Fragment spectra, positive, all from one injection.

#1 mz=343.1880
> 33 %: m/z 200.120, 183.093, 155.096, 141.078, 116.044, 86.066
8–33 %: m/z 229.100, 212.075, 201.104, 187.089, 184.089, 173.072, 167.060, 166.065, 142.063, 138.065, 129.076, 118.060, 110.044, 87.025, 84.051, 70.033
Small ions: 138.065 C6H8N3O+. Retention 1.4 min.

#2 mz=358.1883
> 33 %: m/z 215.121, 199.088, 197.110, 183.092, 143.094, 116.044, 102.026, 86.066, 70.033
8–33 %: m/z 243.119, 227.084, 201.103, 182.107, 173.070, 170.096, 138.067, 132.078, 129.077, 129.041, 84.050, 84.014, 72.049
Small ions: 170.096 C12H12N+. Retention 2.0 min.

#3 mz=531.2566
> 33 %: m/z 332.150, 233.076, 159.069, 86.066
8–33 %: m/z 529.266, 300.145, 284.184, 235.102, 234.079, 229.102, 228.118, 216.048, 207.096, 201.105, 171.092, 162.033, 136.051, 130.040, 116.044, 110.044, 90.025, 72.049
Small ions: 130.040 C7H4N3+. Retention 2.8 min.

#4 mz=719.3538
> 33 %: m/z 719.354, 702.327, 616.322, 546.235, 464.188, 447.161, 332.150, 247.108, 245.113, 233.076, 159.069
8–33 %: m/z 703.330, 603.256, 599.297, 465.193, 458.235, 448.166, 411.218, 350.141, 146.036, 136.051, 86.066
Mass differences fit NH3 to 702.327. Retention 2.8 min.

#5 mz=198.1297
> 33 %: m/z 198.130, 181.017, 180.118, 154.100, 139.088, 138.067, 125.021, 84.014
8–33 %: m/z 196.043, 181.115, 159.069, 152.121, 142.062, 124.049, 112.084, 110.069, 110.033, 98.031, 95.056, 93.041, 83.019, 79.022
Mass differences fit H2O to 180.118. Retention 3.2 min.

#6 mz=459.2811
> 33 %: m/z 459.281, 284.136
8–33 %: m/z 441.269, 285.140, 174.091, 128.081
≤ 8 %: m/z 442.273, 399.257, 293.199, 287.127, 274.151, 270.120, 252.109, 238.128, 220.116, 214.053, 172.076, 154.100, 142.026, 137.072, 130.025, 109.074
Mass differences fit H2O to 441.269. Small ions: 128.081 C5H10N3O+. Retention 3.7 min.

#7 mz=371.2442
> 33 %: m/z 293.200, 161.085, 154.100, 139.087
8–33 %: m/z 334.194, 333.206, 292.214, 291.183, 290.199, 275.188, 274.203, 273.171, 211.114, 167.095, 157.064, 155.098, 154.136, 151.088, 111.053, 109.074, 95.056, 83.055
Small ions: 139.087 C7H11N2O+. Retention 3.8 min.

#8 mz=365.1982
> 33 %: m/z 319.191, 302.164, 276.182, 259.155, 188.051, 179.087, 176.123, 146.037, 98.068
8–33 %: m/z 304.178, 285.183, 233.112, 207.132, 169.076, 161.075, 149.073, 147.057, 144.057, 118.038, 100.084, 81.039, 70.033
Mass differences fit CH2O2 to 319.191. Retention 3.9 min.

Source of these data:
Species: Clitopilus prunulus
Acquired on: impact HD
This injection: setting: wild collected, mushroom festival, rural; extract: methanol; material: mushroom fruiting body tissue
Title: Mount Pisgah Mushrooms 2019 Samples
Tags: Mushrooms, Mount Pisgah
